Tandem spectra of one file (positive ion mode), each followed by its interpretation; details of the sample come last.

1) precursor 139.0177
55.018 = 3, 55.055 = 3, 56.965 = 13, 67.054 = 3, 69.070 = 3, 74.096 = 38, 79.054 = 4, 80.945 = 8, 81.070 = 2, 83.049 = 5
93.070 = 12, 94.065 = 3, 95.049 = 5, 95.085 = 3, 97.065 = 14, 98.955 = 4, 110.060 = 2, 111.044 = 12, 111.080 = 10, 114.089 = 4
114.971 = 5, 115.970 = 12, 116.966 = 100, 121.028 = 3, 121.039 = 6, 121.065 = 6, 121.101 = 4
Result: No formula scored well. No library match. It comes off at 2.3 min.

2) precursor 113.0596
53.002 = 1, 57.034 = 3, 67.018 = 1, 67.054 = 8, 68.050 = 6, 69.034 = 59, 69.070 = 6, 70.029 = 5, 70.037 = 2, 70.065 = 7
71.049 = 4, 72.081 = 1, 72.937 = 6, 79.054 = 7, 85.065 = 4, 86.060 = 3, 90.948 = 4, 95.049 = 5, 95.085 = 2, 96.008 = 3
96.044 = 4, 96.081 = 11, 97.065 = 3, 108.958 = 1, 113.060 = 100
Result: Neutral losses: CH2O2 to 67.054. By mass alone: 95.049 C6H7O+, 85.065 C5H9O+, 79.054 C6H7+, 71.049 C4H7O+, 70.029 C3H4NO+, 69.070 C5H9+, 69.034 C4H5O+, 68.050 C4H6N+, 67.054 C5H7+. No formula scored well. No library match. It comes off at 2.5 min.

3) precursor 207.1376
81.070 = 7 "C6H9+ loss of C7H10O2", 84.960 = 54, 85.028 = 100 "C4H5O2+ loss of C9H14", 95.085 = 6 "C7H11+ loss of C6H8O2", 102.970 = 14, 105.070 = 20 "C8H9+ loss of C5H10O2", 107.085 = 13 "C8H11+ loss of C5H8O2", 109.065 = 12 "C7H9O+ loss of C6H10O", 109.101 = 13 "C8H13+ loss of C5H6O2", 119.085 = 23 "C9H11+ loss of C4H8O2"
120.980 = 7, 121.101 = 13 "C9H13+ loss of C4H6O2", 123.080 = 10 "C8H11O+ loss of C5H8O", 123.117 = 71 "C9H15+ loss of C4H4O2", 125.060 = 7 "C7H9O2+ loss of C6H10", 125.986 = 10, 131.085 = 6 "C10H11+ loss of C3H8O2", 143.997 = 31, 145.101 = 19 "C11H13+ loss of C2H6O2", 147.080 = 11 "C10H11O+ loss of C3H8O"
147.116 = 36 "C11H15+ loss of C2H4O2", 149.096 = 48 "C10H13O+ loss of C3H6O", 151.075 = 7 "C9H11O2+ loss of C4H8", 161.096 = 9 "C11H13O+ loss of C2H6O", 165.127 = 11 "C11H17O+ loss of C2H2O", 184.969 = 36, 189.127 = 27 "C13H17O+ loss of H2O", 207.138 = 92 "C13H19O2+ precursor"
Result: C13H19O2+; most likely C13H18O2 as [M+H]+. No structure assigned. Estimated probability 0.88. It comes off at 2.4 min.

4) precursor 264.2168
71.049 = 27 "C4H7O+ loss of C9H23NO3", 73.065 = 20 "C4H9O+ loss of C9H21NO3", 81.070 = 12 "C6H9+ loss of C7H21NO4", 85.065 = 13 "C5H9O+ loss of C8H21NO3", 93.070 = 24 "C7H9+ loss of C6H21NO4", 95.085 = 21 "C7H11+ loss of C6H19NO4", 97.065 = 19 "C6H9O+ loss of C7H21NO3", 99.044 = 27 "C5H7O2+ loss of C8H23NO2", 99.080 = 14 "C6H11O+ loss of C7H19NO3", 107.085 = 15 "C8H11+ loss of C5H19NO4"
109.065 = 18 "C7H9O+ loss of C6H21NO3", 123.080 = 13 "C8H11O+ loss of C5H19NO3", 135.080 = 13 "C9H11O+ loss of C4H19NO3", 145.064 = 23, 147.080 = 12, 159.080 = 12, 161.096 = 17, 173.060 = 53, 183.138 = 100 "C11H19O2+ loss of C2H11NO2", 187.111 = 14
201.148 = 95 "C11H21O3+ loss of C2H9NO", 203.070 = 12, 205.086 = 58, 205.122 = 19, 207.100 = 19, 217.086 = 26, 219.158 = 15 "C11H23O4+ loss of C2H7N", 247.133 = 22
Result: C13H30NO4+; most likely C13H26O4 as [M+NH4]+. No structure assigned. Estimated probability 0.75. It comes off at 2.4 min.

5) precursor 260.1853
59.049 = 32 "C3H7O+", 71.049 = 38 "C4H7O+ loss of C9H19NO3", 81.070 = 59 "C6H9+ loss of C7H17NO4", 95.049 = 56 "C6H7O+ loss of C7H19NO3", 95.085 = 55 "C7H11+ loss of C6H15NO4", 97.065 = 58 "C6H9O+ loss of C7H17NO3", 99.044 = 86 "C5H7O2+ loss of C8H19NO2", 101.059 = 53 "C5H9O2+ loss of C8H17NO2", 107.086 = 34 "C8H11+ loss of C5H15NO4", 109.065 = 35 "C7H9O+ loss of C6H17NO3"
111.080 = 86 "C7H11O+ loss of C6H15NO3", 113.060 = 62 "C6H9O2+ loss of C7H17NO2", 123.080 = 100 "C8H11O+ loss of C5H15NO3", 127.075 = 54 "C7H11O2+ loss of C6H15NO2", 133.101 = 34 "C10H13+ loss of C3H13NO4", 139.075 = 58 "C8H11O2+ loss of C5H15NO2", 141.091 = 35 "C8H13O2+ loss of C5H13NO2", 146.045 = 56, 149.096 = 39 "C10H13O+ loss of C3H13NO3", 151.075 = 59
163.112 = 33 "C11H15O+ loss of C2H11NO3", 179.107 = 91 "C11H15O2+ loss of C2H11NO2", 205.122 = 63, 207.102 = 66, 207.138 = 50 "C13H19O2+ loss of 2 H2O + NH3", 223.133 = 86, 225.112 = 66, 243.121 = 66
Result: Best ion formula, uncertain: C13H26NO4+. Estimated probability 0.81. It comes off at 2.5 min.

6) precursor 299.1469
81.070 = 3 "C6H9+", 85.028 = 3 "C4H5O2+", 89.060 = 4 "C4H9O2+", 95.049 = 6 "C6H7O+", 95.085 = 3 "C7H11+", 97.065 = 3 "C6H9O+", 99.044 = 8 "C5H7O2+", 109.065 = 4 "C7H9O+ loss of C6H15NaO5", 123.041 = 12 "C5H8NaO2+ loss of C8H16O4", 123.080 = 3 "C8H11O+ loss of C5H13NaO5"
153.091 = 3 "C9H13O2+ loss of C4H11NaO4", 165.091 = 3 "C10H13O2+ loss of C3H11NaO4", 181.086 = 4 "C10H13O3+ loss of C3H11NaO3", 185.081 = 8 "C9H13O4+ loss of C4H11NaO2", 194.057 = 4, 195.100 = 6 "C9H16NaO3+ loss of C4H8O3", 197.080 = 3 "C10H13O4+ loss of C3H11NaO2", 216.122 = 4, 225.110 = 7 "C10H18NaO4+ loss of C3H6O2", 231.031 = 8
241.105 = 3 "C10H18NaO5+ loss of C3H6O", 257.060 = 4, 259.065 = 8, 263.128 = 4, 268.070 = 7, 275.070 = 3, 281.136 = 16 "C13H22NaO5+ loss of H2O", 299.146 = 100 "C13H24NaO6+ precursor"
Result: Best ion formula, uncertain: C13H24NaO6+. Estimated probability 0.60. It comes off at 2.5 min.

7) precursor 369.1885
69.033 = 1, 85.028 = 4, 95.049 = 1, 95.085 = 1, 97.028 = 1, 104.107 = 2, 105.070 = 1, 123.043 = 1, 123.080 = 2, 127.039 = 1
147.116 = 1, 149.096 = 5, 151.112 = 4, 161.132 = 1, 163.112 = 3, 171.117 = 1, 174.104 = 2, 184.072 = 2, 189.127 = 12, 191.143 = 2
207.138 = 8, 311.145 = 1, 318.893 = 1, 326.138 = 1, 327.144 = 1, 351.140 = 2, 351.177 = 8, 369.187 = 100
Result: Neutral losses: H2O to 351.177. By mass alone: 171.117 C13H15+, 163.112 C11H15O+, 161.132 C12H17+, 151.112 C10H15O+, 149.096 C10H13O+, 147.116 C11H15+, 127.039 C6H7O3+, 123.080 C8H11O+, 105.070 C8H9+, 104.107 C5H14NO+, 97.028 C5H5O2+, 95.085 C7H11+, 95.049 C6H7O+, 85.028 C4H5O2+, 69.033 C4H5O+. Often a marker: 104.107 (choline); isomers are possible. No formula scored well. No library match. It comes off at 2.5 min.

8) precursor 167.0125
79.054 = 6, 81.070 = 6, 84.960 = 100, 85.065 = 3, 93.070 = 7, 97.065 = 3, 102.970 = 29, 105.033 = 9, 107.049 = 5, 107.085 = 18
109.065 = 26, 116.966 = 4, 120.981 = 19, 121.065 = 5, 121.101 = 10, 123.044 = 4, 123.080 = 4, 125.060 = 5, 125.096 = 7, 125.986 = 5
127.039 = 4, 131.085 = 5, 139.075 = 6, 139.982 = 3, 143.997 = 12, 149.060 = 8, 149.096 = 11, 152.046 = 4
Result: Likely calcium adduct ion: CaC5H7N2O2+. Estimated probability 0.54. It comes off at 2.3 min.

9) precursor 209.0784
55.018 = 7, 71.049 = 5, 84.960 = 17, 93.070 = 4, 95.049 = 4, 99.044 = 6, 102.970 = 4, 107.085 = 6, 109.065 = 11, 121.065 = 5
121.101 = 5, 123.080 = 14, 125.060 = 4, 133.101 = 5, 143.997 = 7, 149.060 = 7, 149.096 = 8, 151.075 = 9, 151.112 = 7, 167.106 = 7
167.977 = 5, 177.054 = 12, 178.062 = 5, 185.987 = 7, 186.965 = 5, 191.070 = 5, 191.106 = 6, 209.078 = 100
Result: The ion is C9H14NaO4+. Another ion of the same compound would help confirm this. It comes off at 2.5 min.

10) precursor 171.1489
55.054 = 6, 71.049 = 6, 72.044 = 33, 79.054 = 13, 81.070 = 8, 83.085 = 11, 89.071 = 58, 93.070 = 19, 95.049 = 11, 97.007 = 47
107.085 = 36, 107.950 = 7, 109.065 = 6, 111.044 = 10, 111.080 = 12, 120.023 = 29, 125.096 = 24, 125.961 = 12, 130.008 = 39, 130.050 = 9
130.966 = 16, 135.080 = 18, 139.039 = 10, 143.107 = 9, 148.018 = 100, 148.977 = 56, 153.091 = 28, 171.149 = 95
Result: Best ion formula, uncertain: C9H19N2O+. A better scan would help confirm this. Much of the strong signal is not assigned to this ion. It comes off at 2.3 min.

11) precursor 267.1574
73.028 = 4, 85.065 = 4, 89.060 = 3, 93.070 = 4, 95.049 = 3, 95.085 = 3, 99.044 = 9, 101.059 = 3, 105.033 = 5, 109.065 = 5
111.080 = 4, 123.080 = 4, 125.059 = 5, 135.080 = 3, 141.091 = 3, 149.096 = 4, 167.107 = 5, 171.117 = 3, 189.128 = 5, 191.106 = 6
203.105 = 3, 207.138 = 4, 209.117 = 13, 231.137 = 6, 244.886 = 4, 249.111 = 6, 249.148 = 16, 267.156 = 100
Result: Neutral losses: H2O to 249.148, 2 H2O to 231.137. By mass alone: 167.107 C10H15O2+, 149.096 C10H13O+, 141.091 C8H13O2+, 135.080 C9H11O+, 123.080 C8H11O+, 111.080 C7H11O+, 109.065 C7H9O+, 101.059 C5H9O2+, 99.044 C5H7O2+, 95.085 C7H11+, 95.049 C6H7O+, 93.070 C7H9+, 89.060 C4H9O2+, 85.065 C5H9O+, 73.028 C3H5O2+. Often a marker: 89.060 (polyethylene glycol unit); isomers are possible. No formula scored well. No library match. It comes off at 2.4 min.

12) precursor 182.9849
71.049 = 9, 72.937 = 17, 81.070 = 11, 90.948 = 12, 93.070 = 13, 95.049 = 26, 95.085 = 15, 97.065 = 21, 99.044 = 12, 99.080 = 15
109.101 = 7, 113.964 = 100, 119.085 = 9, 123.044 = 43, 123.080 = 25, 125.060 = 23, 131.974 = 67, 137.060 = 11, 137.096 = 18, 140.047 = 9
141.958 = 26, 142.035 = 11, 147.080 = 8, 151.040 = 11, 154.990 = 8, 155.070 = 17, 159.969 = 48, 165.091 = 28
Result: Likely iron adduct ion: FeC5H7N2O2+. Estimated probability 0.88. It comes off at 2.4 min.

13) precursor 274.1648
87.044 = 14 "C4H7O2+ loss of C9H17NO3", 95.049 = 9 "C6H7O+ loss of C7H17NO4", 99.044 = 11 "C5H7O2+ loss of C8H17NO3", 112.075 = 11, 114.055 = 73, 133.065 = 7 "C9H9O+ loss of C4H15NO4", 137.060 = 11 "C8H9O2+ loss of C5H15NO3", 142.050 = 68, 147.117 = 11 "C11H15+ loss of C2H9NO5", 153.091 = 11 "C9H13O2+ loss of C4H11NO3"
158.996 = 13, 160.060 = 100 "C6H10NO4+ loss of C7H14O", 164.030 = 10, 165.091 = 8 "C10H13O2+ loss of C3H11NO3", 172.046 = 14, 173.036 = 21, 177.007 = 11, 180.044 = 11, 184.046 = 14, 193.051 = 22
202.056 = 48, 211.062 = 78, 220.067 = 9, 222.083 = 15, 233.076 = 8, 239.127 = 9 "C13H19O4+ loss of H2O + NH3", 257.096 = 36, 274.164 = 35 "C13H24NO5+ precursor"
Result: The ion is C13H24NO5+. A better scan would help confirm this. Estimated probability 0.91. It comes off at 2.6 min.

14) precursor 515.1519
81.022 = 1, 123.044 = 1, 139.039 = 1, 140.068 = 14, 141.072 = 1, 185.042 = 2 "C6H10NaO5+", 194.216 = 1, 207.065 = 1 "C11H11O4+", 234.989 = 1, 251.067 = 2 "C14H12NaO3+"
281.079 = 1, 315.327 = 1, 327.086 = 1, 335.089 = 6 "C18H16NaO5+ loss of C6H12O6", 352.091 = 1, 353.099 = 20 "C18H18NaO6+ loss of C6H10O5", 354.100 = 2, 383.078 = 1, 403.077 = 1, 515.151 = 100 "C24H28NaO11+ precursor"
Result: C24H28NaO11+; most likely C24H28O11 as [M+Na]+. No structure assigned. Estimated probability 0.85. It comes off at 2.5 min.

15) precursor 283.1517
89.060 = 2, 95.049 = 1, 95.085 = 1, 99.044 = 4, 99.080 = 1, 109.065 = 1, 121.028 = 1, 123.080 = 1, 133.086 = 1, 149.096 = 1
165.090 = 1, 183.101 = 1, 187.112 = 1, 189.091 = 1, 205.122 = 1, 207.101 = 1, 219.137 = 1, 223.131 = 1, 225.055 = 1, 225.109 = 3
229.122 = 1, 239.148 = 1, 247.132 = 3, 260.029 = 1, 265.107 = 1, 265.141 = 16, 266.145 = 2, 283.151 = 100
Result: Neutral losses: H2O to 265.141. By mass alone: 133.086 C6H13O3+, 99.044 C5H7O2+, 95.085 C7H11+, 89.060 C4H9O2+. Formula candidates: C13H24NaO5+ (79% of fragment height). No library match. It comes off at 2.5 min.

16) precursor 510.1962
85.028 = 3, 183.044 = 3, 211.075 = 77 "C14H11O2+", 212.079 = 6, 215.069 = 4, 221.096 = 4, 231.080 = 5 "C17H11O+", 235.075 = 5 "C16H11O2+", 249.091 = 57 "C17H13O2+", 250.093 = 6
267.101 = 20 "C17H15O3+", 277.085 = 12 "C18H13O3+", 295.096 = 100, 296.099 = 9, 313.107 = 32 "C18H17O5+ loss of C6H15NO6", 314.111 = 3
Result: C24H32NO11+; most likely C24H28O11 as [M+NH4]+. No structure assigned. Estimated probability 0.95. It comes off at 2.5 min.

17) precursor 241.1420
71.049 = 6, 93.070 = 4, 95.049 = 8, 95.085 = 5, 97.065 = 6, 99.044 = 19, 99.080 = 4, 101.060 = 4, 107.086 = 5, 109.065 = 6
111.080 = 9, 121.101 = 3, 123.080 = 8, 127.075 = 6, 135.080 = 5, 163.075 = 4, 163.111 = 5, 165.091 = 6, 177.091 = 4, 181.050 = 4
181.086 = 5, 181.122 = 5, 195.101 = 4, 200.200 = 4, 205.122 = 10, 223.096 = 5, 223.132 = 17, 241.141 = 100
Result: Neutral losses: H2O to 223.132, 2 H2O to 205.122, C2H6O to 195.101, C6H10O4 to 95.085. By mass alone: 163.111 C11H15O+, 135.080 C9H11O+, 127.075 C7H11O2+, 123.080 C8H11O+, 121.101 C9H13+, 111.080 C7H11O+, 109.065 C7H9O+, 107.086 C8H11+, 101.060 C5H9O2+, 99.080 C6H11O+, 99.044 C5H7O2+, 97.065 C6H9O+, 95.085 C7H11+, 95.049 C6H7O+, 93.070 C7H9+, 71.049 C4H7O+. No formula scored well. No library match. It comes off at 2.5 min.

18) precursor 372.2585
73.028 = 5 "C3H5O2+", 87.044 = 5 "C4H7O2+", 89.060 = 100 "C4H9O2+", 103.039 = 17 "C4H7O3+", 133.086 = 81 "C6H13O3+", 134.089 = 4, 177.112 = 22 "C8H17O4+ loss of C8H21NO4", 185.080 = 4, 197.080 = 4, 221.138 = 4
239.149 = 6 "C10H23O6+ loss of C6H15NO2", 259.064 = 2, 281.079 = 7, 283.175 = 5 "C12H27O7+ loss of C4H11NO", 309.076 = 11, 327.087 = 6, 327.201 = 75 "C14H31O8+ loss of C2H7N", 328.205 = 8, 355.081 = 2, 372.259 = 14 "C16H38NO8+ precursor"
Result: C16H38NO8+; most likely C16H34O8 as [M+NH4]+. No structure assigned. Class: Organooxygen compounds. Estimated probability 0.86. It comes off at 2.4 min.
Chance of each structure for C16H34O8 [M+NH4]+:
  CCOCCOCCOCCOCCOCCOCCOCCO: 0.30
  CCC(O)COCCOCCOCCOCCOCCOCCO: 0.05
  something else: 0.65

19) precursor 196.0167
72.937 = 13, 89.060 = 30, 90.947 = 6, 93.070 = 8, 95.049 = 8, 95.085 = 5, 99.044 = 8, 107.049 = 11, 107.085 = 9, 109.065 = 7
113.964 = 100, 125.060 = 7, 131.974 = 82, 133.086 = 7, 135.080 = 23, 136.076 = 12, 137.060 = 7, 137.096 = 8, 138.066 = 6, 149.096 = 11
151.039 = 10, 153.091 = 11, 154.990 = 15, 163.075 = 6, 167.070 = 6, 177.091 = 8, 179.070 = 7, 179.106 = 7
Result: Likely iron adduct ion: FeC6H10N3O+. Estimated probability 0.52. It comes off at 2.6 min.

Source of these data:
Instrument: Q Exactive
This injection: run type: blank; method: C18 positive ESI Q Exactive Plus
Title: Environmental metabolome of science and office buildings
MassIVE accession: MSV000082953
